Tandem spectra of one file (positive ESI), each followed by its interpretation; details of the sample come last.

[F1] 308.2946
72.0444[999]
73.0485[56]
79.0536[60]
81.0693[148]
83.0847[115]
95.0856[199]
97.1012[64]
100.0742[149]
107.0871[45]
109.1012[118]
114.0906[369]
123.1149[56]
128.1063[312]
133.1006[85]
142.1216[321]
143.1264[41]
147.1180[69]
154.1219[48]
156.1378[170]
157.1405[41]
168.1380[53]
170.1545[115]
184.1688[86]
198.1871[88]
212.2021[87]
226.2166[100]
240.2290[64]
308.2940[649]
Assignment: A weak lead: FA 18:2 amide of dimethylamine, C20H37NO, [M+H]+. Elutes at 6.2 min.
Peak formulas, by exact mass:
  308.2940 = C20H38NO+ (precursor)
  184.1688 = C11H22NO+ loss of C9H16
  168.1380 = C10H18NO+ loss of C10H20
  156.1378 = C9H18NO+ loss of C11H20
  154.1219 = C9H16NO+ loss of C11H22
  142.1216 = C8H16NO+ loss of C12H22
  133.1006 = C10H13+ loss of C10H25NO
  128.1063 = C7H14NO+ loss of C13H24
  114.0906 = C6H12NO+ loss of C14H26
  109.1012 = C8H13+ loss of C12H25NO
  100.0742 = C5H10NO+
  97.1012 = C7H13+
  95.0856 = C7H11+
  83.0847 = C6H11+
  81.0693 = C6H9+
  79.0536 = C6H7+
  72.0444 = C3H6NO+

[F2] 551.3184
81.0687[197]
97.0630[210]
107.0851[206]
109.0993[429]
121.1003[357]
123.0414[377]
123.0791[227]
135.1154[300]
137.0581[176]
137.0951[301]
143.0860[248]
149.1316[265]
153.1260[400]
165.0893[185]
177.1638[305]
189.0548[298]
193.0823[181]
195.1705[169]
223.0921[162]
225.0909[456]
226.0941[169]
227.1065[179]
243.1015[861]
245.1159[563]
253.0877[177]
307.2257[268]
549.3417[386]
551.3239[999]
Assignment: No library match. Formula: undetermined. Fragments with one fitting formula: 149.1316 C11H17+, 135.1154 C10H15+, 121.1003 C9H13+, 107.0851 C8H11+, 81.0687 C6H9+. Elutes at 6.2 min.

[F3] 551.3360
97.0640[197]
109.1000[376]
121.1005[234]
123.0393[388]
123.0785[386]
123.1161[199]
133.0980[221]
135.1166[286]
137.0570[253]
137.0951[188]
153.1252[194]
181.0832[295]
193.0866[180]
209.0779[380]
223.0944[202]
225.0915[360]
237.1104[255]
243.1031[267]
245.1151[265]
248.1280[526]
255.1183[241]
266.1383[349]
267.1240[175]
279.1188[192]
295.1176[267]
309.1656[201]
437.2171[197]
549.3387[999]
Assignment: The ion is C34H47O6+. This scan alone may not settle the call. Elutes at 6.2 min.

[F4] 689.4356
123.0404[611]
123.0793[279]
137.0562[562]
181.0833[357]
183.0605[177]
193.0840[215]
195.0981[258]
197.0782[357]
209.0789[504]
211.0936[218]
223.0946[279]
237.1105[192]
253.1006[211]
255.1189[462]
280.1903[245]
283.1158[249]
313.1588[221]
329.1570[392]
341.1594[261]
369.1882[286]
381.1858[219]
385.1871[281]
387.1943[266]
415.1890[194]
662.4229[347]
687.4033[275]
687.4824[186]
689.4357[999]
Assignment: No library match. Formula: undetermined. Neutral losses: HCN to 662.4229. Elutes at 6.3 min.

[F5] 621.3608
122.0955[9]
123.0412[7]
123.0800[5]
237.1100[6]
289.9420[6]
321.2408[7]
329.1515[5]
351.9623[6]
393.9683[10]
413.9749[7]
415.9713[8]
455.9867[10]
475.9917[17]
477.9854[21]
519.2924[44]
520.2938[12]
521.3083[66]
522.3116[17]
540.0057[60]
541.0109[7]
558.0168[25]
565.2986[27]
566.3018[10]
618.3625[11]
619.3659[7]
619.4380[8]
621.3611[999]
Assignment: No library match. Formula: undetermined. Fragments with one fitting formula: 122.0955 C8H12N+. Elutes at 6.3 min.

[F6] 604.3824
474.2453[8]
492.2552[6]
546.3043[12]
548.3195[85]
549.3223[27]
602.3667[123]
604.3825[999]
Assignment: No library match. Formula candidates: C34H54NO8+, score 0.32. Neutral losses: C4H8 to 548.3195. Elutes at 6.3 min.

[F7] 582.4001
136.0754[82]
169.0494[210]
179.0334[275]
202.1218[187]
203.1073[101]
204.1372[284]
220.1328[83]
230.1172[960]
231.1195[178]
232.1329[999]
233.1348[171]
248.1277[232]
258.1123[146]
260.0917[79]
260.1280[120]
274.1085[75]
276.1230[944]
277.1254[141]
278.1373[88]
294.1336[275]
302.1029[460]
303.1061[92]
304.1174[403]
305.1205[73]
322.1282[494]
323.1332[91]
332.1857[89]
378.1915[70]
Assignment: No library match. Formula: undetermined. Fragments with one fitting formula: 136.0754 C8H10NO+. Elutes at 6.3 min.

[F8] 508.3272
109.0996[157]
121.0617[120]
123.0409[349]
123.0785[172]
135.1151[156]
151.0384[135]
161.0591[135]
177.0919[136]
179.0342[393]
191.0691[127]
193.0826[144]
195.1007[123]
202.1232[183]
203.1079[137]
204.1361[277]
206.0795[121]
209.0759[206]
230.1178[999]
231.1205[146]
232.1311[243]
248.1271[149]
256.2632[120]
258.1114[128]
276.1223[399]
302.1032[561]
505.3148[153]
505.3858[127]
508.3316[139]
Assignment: Tentative composition C28H46NO7+. This scan alone may not settle the call. Elutes at 6.3 min.

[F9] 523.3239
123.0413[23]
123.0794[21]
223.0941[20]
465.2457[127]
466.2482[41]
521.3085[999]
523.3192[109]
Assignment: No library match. Formula candidates: C27H48NaO8+, score 0.46. Elutes at 6.3 min.

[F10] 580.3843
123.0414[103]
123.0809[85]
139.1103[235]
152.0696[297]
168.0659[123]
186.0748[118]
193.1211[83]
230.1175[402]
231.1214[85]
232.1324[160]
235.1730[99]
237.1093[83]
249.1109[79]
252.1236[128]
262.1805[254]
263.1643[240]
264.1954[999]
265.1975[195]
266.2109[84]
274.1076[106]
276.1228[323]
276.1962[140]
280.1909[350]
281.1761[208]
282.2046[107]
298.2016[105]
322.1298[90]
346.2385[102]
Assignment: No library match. Formula: undetermined. Elutes at 6.3 min.

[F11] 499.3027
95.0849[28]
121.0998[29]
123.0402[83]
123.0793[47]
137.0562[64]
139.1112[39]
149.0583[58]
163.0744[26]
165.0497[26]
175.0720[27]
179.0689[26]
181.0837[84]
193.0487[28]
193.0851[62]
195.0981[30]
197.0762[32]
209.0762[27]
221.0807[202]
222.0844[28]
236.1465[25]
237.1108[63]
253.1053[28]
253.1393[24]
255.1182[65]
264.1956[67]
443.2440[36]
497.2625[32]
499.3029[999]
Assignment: Tentative composition C28H44NaO6+. Elutes at 6.4 min.
Peak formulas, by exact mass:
  499.3029 = C28H44NaO6+ (precursor)
  255.1182 = C11H20NaO5+
  253.1393 = C12H22NaO4+
  253.1053 = C13H17O5+
  237.1108 = C13H17O4+
  221.0807 = C12H13O4+
  195.0981 = C9H16NaO3+
  193.0851 = C11H13O3+
  193.0487 = C10H9O4+
  179.0689 = C10H11O3+
  175.0720 = C9H12NaO2+
  163.0744 = C10H11O2+
  149.0583 = C9H9O2+
  139.1112 = C9H15O+
  137.0562 = C6H10NaO2+
  121.0998 = C9H13+
  95.0849 = C7H11+

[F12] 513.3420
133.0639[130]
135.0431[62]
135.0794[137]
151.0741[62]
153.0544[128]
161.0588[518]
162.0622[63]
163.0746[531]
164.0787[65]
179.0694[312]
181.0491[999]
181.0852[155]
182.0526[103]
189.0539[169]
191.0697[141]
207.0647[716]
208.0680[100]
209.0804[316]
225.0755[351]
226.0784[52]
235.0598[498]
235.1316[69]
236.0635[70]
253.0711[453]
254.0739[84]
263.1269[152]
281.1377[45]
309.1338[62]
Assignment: C28H49O8+; most likely C28H48O8 as [M+H]+. No structure assigned. Elutes at 6.4 min.
Peak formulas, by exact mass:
  281.1377 = C15H21O5+
  263.1269 = C15H19O4+
  235.1316 = C14H19O3+
  235.0598 = C12H11O5+
  225.0755 = C11H13O5+
  209.0804 = C11H13O4+
  207.0647 = C11H11O4+
  191.0697 = C11H11O3+
  189.0539 = C11H9O3+
  181.0852 = C10H13O3+
  181.0491 = C9H9O4+
  179.0694 = C10H11O3+
  163.0746 = C10H11O2+
  161.0588 = C10H9O2+
  153.0544 = C8H9O3+
  151.0741 = C9H11O2+
  135.0794 = C9H11O+
  135.0431 = C8H7O2+
  133.0639 = C9H9O+

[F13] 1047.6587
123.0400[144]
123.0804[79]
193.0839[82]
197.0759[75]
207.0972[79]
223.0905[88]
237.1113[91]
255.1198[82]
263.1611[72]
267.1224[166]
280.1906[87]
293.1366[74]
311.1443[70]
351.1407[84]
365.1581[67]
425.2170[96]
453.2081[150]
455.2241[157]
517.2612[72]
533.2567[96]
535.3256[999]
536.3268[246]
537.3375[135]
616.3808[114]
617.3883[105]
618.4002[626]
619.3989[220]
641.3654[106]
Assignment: Tentative composition C56H96NaO16+. This ion alone may not settle the call. Elutes at 6.4 min.

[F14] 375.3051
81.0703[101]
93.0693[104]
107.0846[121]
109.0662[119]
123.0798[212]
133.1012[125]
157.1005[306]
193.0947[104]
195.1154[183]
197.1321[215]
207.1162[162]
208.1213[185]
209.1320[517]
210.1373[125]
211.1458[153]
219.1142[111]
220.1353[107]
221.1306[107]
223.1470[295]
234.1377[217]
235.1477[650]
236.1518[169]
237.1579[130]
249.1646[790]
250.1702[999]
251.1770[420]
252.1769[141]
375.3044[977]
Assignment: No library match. Formula: undetermined. Fragments with one fitting formula: 157.1005 C12H13+, 133.1012 C10H13+, 107.0846 C8H11+, 93.0693 C7H9+, 81.0703 C6H9+. Elutes at 6.5 min.

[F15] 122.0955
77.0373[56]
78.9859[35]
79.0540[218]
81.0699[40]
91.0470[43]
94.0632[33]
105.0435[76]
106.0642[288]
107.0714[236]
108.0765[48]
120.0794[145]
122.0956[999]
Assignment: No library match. Formula: undetermined. Neutral losses: C2H4 to 94.0632, C2H7N to 77.0373. Fragments with one fitting formula: 120.0794 C8H10N+, 106.0642 C7H8N+, 81.0699 C6H9+, 79.0540 C6H7+. Commonly read as 120.0794 (phenylalanine immonium), though other structures fit. Elutes at 6.5 min.

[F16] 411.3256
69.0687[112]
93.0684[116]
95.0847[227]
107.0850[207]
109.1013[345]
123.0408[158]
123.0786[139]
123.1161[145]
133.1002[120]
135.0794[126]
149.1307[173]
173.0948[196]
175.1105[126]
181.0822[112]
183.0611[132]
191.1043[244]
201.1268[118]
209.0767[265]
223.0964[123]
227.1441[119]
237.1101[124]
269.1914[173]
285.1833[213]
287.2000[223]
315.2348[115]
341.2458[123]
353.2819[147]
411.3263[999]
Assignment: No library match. Formula: undetermined. Fragments with one fitting formula: 133.1002 C10H13+, 123.1161 C9H15+, 109.1013 C8H13+, 107.0850 C8H11+, 95.0847 C7H11+. Elutes at 6.5 min.

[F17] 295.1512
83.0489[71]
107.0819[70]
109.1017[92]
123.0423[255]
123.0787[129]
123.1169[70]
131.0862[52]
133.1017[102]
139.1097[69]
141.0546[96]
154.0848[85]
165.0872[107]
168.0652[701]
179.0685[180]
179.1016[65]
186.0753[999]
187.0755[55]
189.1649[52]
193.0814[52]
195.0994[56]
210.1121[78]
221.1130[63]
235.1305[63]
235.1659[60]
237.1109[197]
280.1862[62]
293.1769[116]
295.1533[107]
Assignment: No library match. Formula: undetermined. Fragments with one fitting formula: 141.0546 C7H9O3+, 123.1169 C9H15+, 83.0489 C5H7O+. Elutes at 6.5 min.

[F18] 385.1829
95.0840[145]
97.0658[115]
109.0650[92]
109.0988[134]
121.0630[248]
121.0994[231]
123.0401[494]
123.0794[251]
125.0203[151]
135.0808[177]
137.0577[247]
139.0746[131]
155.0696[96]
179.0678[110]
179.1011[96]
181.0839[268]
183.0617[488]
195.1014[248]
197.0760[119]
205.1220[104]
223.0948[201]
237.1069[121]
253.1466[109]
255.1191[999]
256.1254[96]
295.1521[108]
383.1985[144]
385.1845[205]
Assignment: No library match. Formula: undetermined. Fragments with one fitting formula: 155.0696 C8H11O3+, 109.0650 C7H9O+. Elutes at 6.6 min.

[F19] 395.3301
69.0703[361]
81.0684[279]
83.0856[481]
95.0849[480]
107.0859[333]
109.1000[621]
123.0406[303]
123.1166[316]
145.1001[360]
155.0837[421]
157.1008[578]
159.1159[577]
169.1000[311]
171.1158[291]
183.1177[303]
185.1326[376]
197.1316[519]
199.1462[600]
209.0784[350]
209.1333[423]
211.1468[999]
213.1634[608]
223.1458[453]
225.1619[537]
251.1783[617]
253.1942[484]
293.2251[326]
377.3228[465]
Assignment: Tentative composition C28H43O+. Class: Steroids and steroid derivatives. This scan alone may not settle the call. Elutes at 6.6 min.
Structure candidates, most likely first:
  Cerevisterol, CC(C)C(C)C=CC(C)C1CCC2C3=CC(O)C4(O)CC(O)CCC4(C)C3CCC21C as [M+H-2H2O]+, p=0.25
  ergosta-5,7,22,24(28)-tetraen-3beta-ol, C=C(C=CC(C)C1CCC2C3=CC=C4CC(O)CCC4(C)C3CCC21C)C(C)C as [M+H]+, p=0.11
  2beta,3beta,12alpha-trihydroxyergosta-7,22-diene, CC(C)C(C)C=CC(C)C1CCC2C3=CCC4CC(O)C(O)CC4(C)C3CC(O)C21C as [M+H-2H2O]+, p=0.05
  something else, p=0.59
Peak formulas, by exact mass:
  293.2251 = C22H29+ loss of C6H14O
  253.1942 = C19H25+ loss of C9H18O
  251.1783 = C19H23+ loss of C9H20O
  225.1619 = C17H21+ loss of C11H22O
  213.1634 = C16H21+ loss of C12H22O
  211.1468 = C16H19+ loss of C12H24O
  199.1462 = C15H19+ loss of C13H24O
  197.1316 = C15H17+ loss of C13H26O
  171.1158 = C13H15+
  169.1000 = C13H13+
  159.1159 = C12H15+
  157.1008 = C12H13+
  145.1001 = C11H13+
  123.1166 = C9H15+
  109.1000 = C8H13+
  107.0859 = C8H11+
  95.0849 = C7H11+
  83.0856 = C6H11+
  69.0703 = C5H9+

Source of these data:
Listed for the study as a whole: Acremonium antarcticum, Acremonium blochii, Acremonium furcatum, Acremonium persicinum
Acquired on: impact HD
Preparation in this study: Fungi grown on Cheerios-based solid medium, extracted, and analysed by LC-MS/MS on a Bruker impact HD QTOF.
Medium: Cheerios-based medium
Material: fungal culture extract
Study: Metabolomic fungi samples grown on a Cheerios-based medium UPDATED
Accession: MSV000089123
